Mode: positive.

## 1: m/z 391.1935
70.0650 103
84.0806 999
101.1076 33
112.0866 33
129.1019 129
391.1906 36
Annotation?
Ion formula probably C14H27N6O7+. Confidence 0.50. The spectrum may be mixed. It comes off at 15.2 min. Energy setting: 50.
Annotated peaks: 391.1906 C14H27N6O7+ (precursor); 129.1019 C6H13N2O+; 84.0806 C5H10N+; 70.0650 C4H8N+

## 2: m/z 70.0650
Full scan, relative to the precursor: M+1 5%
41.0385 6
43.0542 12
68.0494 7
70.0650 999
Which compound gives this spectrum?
Ion formula C4H8N+; adduct and structure open. Confidence 0.99. It comes off at 15.2 min. Energy setting: 50.
Annotated peaks: 70.0650 C4H8N+ (precursor); 43.0542 C3H7+ loss of HCN; 41.0385 C3H5+ loss of CH3N

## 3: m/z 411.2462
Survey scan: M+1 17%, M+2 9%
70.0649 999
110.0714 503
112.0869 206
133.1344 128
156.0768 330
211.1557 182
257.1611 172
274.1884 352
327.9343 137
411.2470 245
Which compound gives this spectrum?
Tentatively CC(C)C(NC(=O)C(N)CCCN=C(N)N)C(=O)NC(Cc1cnc[nH]1)C(=O)O or a related isomer (C17H30N8O4, [M+H]+). Confidence 0.67. It comes off at 15.2 min. Energy setting: 50.
Annotated peaks: 411.2470 C17H31N8O4+ (precursor); 257.1611 C11H21N4O3+ loss of C6H10N4O; 211.1557 C10H19N4O+; 156.0768 C6H10N3O2+; 133.1344 C6H17N2O+; 112.0869 C5H10N3+; 110.0714 C5H8N3+; 70.0649 C4H8N+
Structure candidates for C17H30N8O4 [M+H]+, most likely first: CC(C)C(NC(=O)C(N)CCCN=C(N)N)C(=O)NC(Cc1cnc[nH]1)C(=O)O, p=0.67; other, p=0.33

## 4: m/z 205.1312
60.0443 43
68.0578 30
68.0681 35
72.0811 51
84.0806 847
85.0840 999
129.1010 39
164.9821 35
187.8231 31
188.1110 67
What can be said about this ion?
Small ions: 84.0806 C5H10N+, 72.0811 C4H10N+. Often a marker: 84.0806 (lysine or pipecolate immonium); isomers are possible. The spectrum may be mixed. It comes off at 15.2 min. Energy setting: 50.

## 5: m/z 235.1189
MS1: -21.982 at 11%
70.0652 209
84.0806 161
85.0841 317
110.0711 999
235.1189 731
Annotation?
[M+H]+ of C11H14N4O2, probably Cyclo(his-pro), O=C1C(Cc2cnc[nH]2)N=C(O)C2CCCN12. Class: Carboxylic acids and derivatives. Confidence 0.84. It comes off at 15.2 min. Energy setting: 50.
Annotated peaks: 235.1189 C11H15N4O2+ (precursor); 110.0711 C5H8N3+ histidine immonium; 84.0806 C5H10N+ loss of C6H5N3O2; 70.0652 C4H8N+ pyrrolinium (proline/pyrrolidine immonium)
Structure candidates for C11H14N4O2 [M+H]+, most likely first: Cyclo(his-pro), O=C1C(Cc2cnc[nH]2)N=C(O)C2CCCN12, p=0.84; other, p=0.16

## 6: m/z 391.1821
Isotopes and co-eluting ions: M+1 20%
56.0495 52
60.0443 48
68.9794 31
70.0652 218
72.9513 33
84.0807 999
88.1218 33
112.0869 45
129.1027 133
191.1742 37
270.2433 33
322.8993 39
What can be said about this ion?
Tentatively Lys-Glu-Asp, NCCCCC(N)C(=O)NC(CCC(=O)O)C(=O)NC(CC(=O)O)C(=O)O or a related isomer (C15H26N4O8, [M+H]+). Confidence 0.51. It comes off at 15.1 min. Energy setting: 50.
Annotated peaks: 129.1027 C6H13N2O+; 112.0869 C5H10N3+; 84.0807 C5H10N+; 70.0652 C4H8N+; 60.0443 C2H6NO+; 56.0495 C3H6N+
Structure candidates for C15H26N4O8 [M+H]+, most likely first: Lys-Asp-Glu, NCCCCC(N)C(=O)NC(CC(=O)O)C(=O)NC(CCC(=O)O)C(=O)O, p=0.14; Lys-Glu-Asp, NCCCCC(N)C(=O)NC(CCC(=O)O)C(=O)NC(CC(=O)O)C(=O)O, p=0.06; other, p=0.80

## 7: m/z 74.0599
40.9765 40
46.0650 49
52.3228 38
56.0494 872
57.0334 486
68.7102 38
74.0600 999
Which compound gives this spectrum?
Ion C3H8NO+, likely [M+H]+ of C3H7NO; structure open. Confidence 0.89. It comes off at 15.2 min. Energy setting: 50.
Annotated peaks: 74.0600 C3H8NO+ (precursor); 57.0334 C3H5O+ loss of NH3; 56.0494 C3H6N+ loss of H2O; 46.0650 C2H8N+ loss of CO
Structure candidates for C3H7NO [M+H]+, most likely first: Aminoacetone, CC(=O)CN, p=0.39; Propanamide, CCC(N)=O, p=0.09; 2-aminoprop-2-en-1-ol, C=C(N)CO, p=0.03; other, p=0.49

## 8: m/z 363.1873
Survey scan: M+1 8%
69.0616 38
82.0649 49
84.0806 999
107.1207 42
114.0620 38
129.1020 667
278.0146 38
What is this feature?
Ion formula probably C14H27N4O7+. Confidence 0.54. It comes off at 15.1 min. Energy setting: 50.
Annotated peaks: 129.1020 C6H13N2O+; 84.0806 C5H10N+; 82.0649 C5H8N+
Structure candidates for C14H26N4O7 [M+H]+, most likely first: Lys-Ser-Glu, NCCCCC(N)C(=O)NC(CO)C(=O)NC(CCC(=O)O)C(=O)O, p=0.11; Ser-Glu-Lys, NCCCCC(NC(=O)C(CCC(=O)O)NC(=O)C(N)CO)C(=O)O, p=0.04; Glu-Lys-Ser, NCCCCC(NC(=O)C(N)CCC(=O)O)C(=O)NC(CO)C(=O)O, p=0.04; Lys-Asp-Thr, CC(O)C(NC(=O)C(CC(=O)O)NC(=O)C(N)CCCCN)C(=O)O, p=0.03; other, p=0.78

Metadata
Sample origin: Escherichia coli
Mass spectrometer: Thermo Orbitrap Exploris 240
Run details: strain: clinical isolate; time: 2 h; dose: 4x MIC; material: culture supernatant
Title: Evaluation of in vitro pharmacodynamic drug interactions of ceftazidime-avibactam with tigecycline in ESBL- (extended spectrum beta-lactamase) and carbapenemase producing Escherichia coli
